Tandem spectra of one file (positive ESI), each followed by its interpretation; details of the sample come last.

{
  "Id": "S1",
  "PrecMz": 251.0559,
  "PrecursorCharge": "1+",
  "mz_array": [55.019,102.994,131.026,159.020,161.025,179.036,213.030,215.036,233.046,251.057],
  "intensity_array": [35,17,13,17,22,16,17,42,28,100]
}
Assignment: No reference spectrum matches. No formula scored well. Neutral losses: H2O to 233.046, 2 H2O to 215.036. Observed at 0.1 min.

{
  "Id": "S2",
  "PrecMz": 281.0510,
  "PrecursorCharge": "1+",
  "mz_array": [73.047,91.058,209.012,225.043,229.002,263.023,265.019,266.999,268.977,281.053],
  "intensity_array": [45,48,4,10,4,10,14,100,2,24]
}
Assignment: Likely siloxane background ion. Observed at 0.1 min.

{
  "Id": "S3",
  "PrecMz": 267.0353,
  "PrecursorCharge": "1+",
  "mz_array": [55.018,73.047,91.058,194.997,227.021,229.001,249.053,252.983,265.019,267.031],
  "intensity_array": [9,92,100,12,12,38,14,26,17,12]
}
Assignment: Likely siloxane background ion. A better scan would help confirm this. Observed at 0.2 min.

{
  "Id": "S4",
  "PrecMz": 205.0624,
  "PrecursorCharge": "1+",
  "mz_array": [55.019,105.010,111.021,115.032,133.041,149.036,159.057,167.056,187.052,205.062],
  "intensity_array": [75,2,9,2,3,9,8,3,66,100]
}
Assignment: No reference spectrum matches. Ranked ion formulas (unconfirmed): C8H14O4P+ (70% of fragment height); C9H14ClO3+ (73% of fragment height). Neutral losses: H2O to 187.052, CH2O2 to 159.057. Low-mass fragments fit 55.019 C3H3O+. Observed at 0.2 min.

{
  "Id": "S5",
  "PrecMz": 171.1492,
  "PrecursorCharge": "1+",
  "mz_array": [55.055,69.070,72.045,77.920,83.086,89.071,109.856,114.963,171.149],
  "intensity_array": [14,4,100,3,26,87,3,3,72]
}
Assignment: Ion C9H19N2O+, likely [M+H]+ of C9H18N2O; structure open. Observed at 0.2 min.
Structure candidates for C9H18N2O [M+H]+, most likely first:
0.24 3-Cyclohexyl-1,1-dimethylurea, CN(C)C(=O)NC1CCCCC1
0.76 something else

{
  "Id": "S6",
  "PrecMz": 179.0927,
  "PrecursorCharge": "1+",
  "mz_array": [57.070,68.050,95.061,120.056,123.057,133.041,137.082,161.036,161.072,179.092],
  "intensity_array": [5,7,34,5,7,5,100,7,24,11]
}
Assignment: Ion C8H11N4O+, likely [M+H]+ of C8H10N4O; structure open. Observed at 0.2 min.

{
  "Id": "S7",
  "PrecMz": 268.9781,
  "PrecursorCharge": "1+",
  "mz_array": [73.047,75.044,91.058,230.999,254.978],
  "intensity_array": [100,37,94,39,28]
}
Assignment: Likely metal adduct ion. Observed at 0.2 min.

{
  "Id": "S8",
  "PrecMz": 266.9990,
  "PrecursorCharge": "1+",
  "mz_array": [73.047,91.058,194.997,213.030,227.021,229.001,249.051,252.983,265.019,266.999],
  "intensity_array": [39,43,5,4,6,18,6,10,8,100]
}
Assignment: Likely metal adduct ion. Observed at 0.2 min.

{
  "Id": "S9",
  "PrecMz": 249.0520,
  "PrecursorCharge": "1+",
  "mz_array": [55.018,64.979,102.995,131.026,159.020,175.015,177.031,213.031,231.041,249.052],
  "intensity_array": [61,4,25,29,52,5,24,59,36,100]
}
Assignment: Best ion formula, uncertain: C9H14O6P+. Observed at 0.2 min.
Structure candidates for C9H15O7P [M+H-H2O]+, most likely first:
0.30 3-[bis(2-carboxyethyl)phosphoryl]propanoic acid, O=C(O)CCP(=O)(CCC(=O)O)CCC(=O)O
0.70 something else

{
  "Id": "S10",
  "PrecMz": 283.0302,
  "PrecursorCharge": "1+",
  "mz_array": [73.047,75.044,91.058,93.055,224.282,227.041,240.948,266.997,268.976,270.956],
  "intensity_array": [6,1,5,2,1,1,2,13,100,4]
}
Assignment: Likely inorganic or metal-containing ion. Observed at 0.2 min.

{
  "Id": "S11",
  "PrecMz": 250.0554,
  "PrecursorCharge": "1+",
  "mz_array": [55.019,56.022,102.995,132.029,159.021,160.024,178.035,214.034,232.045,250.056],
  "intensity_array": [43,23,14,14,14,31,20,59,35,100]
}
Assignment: Best ion formula, uncertain: C9H14O6P+. The selected precursor is its M+1 isotope peak. Observed at 0.2 min.

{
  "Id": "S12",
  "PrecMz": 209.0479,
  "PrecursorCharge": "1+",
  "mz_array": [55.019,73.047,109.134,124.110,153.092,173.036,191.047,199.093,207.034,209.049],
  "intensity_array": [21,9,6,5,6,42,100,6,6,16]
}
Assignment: Likely inorganic or metal-containing ion. A better scan would help confirm this. Observed at 0.3 min.

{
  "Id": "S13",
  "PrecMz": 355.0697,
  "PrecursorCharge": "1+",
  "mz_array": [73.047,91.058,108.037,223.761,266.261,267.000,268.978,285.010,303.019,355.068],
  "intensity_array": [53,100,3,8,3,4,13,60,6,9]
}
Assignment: Likely siloxane background ion. Observed at 0.3 min.

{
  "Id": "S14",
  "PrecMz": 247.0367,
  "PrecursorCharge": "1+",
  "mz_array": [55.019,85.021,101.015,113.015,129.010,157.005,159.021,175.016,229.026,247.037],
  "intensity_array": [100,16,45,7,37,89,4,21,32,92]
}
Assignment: Reads as calcium adduct ion (CaC7H13NO6+). Observed at 0.3 min.

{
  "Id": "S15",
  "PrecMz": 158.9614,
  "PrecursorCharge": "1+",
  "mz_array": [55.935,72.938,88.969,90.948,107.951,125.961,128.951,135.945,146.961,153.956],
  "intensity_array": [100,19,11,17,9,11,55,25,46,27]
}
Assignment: Likely inorganic or metal-containing ion. Observed at 0.4 min.

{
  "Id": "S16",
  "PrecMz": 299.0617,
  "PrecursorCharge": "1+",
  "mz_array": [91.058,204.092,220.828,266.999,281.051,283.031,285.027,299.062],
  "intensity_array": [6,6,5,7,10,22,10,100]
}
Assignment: Likely metal adduct ion. Observed at 0.4 min.

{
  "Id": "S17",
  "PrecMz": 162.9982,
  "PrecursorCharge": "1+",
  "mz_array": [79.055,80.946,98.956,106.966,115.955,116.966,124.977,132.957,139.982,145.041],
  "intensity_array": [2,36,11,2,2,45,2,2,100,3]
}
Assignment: Likely inorganic or metal-containing ion. Observed at 0.5 min.

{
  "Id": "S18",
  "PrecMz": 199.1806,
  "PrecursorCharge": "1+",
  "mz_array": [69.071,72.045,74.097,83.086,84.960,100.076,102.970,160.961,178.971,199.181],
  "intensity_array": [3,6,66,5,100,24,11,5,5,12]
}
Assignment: Ion C11H23N2O+, likely [M+H]+ of C11H22N2O; structure open. Much of the strong signal is not assigned to this ion. Observed at 0.5 min.

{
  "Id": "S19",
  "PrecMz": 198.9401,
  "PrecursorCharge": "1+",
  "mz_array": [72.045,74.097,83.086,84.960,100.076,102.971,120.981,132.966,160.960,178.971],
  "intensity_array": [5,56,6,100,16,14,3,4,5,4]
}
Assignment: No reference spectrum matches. No formula scored well. Observed at 0.5 min.

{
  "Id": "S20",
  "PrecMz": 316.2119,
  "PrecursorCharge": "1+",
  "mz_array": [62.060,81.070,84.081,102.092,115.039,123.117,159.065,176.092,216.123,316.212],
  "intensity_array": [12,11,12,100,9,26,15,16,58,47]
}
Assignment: [M+H]+ of C16H29NO5; best candidate, uncertain: COC(=O)CCC(=O)OCCN1C(C)(C)CC(O)CC1(C)C. Likely class: Fatty Acyls. Observed at 0.7 min.
Structure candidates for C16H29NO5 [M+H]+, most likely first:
0.61 COC(=O)CCC(=O)OCCN1C(C)(C)CC(O)CC1(C)C
0.07 C=C(CC(=O)OC)OOCCN1C(C)(C)CC(O)CC1(C)C
0.05 COC(=O)CCC(=O)OCCN1C(C)(C)CCC(O)C1(C)C
0.27 something else

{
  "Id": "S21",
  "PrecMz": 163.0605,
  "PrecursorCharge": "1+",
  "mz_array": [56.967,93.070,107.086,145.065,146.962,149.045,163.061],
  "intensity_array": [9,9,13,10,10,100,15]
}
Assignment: Likely siloxane background ion. Observed at 0.7 min.

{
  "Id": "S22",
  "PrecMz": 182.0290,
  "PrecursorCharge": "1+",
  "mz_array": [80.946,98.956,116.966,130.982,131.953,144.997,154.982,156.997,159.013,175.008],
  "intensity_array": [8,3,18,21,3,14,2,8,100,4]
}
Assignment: Likely inorganic or metal-containing ion. A better scan would help confirm this. Observed at 0.8 min.

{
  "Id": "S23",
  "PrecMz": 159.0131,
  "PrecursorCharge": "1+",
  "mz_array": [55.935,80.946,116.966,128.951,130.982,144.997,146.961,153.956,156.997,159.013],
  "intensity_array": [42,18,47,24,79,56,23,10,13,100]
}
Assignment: Likely inorganic or metal-containing ion. Observed at 0.8 min.

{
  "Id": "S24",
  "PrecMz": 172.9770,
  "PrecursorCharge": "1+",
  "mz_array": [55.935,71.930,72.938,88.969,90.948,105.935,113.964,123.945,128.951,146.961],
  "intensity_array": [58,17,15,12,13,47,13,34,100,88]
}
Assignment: Likely inorganic or metal-containing ion. Observed at 0.8 min.

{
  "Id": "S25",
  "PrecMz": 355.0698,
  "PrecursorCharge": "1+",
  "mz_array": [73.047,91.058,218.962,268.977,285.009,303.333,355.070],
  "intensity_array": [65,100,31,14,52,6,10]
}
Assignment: Likely siloxane background ion. Observed at 0.8 min.

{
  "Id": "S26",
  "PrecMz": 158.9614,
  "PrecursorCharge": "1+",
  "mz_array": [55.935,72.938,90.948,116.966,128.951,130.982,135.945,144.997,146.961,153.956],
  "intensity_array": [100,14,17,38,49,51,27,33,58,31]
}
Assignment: Likely inorganic or metal-containing ion. Observed at 0.8 min.

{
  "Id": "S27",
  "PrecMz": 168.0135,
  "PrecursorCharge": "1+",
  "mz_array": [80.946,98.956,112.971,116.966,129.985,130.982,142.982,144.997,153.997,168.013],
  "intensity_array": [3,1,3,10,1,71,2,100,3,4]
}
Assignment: Likely inorganic or metal-containing ion. A better scan would help confirm this. Observed at 0.9 min.

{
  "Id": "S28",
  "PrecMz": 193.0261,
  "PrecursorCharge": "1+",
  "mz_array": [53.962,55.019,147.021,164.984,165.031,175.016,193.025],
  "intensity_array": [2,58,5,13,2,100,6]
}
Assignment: Best ion formula, uncertain: C6H10O5P+. Observed at 0.9 min.
Structure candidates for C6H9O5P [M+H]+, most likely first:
0.14 (2,6-dioxocyclohexyl)phosphonic acid, O=C1CCCC(=O)C1P(=O)(O)O
0.86 something else

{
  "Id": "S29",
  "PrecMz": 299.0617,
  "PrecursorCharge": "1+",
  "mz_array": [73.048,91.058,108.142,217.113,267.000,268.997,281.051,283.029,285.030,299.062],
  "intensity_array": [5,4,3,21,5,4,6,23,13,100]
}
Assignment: Likely metal adduct ion. Observed at 0.9 min.

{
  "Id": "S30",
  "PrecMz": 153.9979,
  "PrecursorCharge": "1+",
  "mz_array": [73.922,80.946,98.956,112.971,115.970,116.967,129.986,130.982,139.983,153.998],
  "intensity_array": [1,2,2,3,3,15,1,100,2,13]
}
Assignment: Likely inorganic or metal-containing ion. Observed at 0.9 min.

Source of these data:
Instrument: Q Exactive HF
Run type: blank
Study: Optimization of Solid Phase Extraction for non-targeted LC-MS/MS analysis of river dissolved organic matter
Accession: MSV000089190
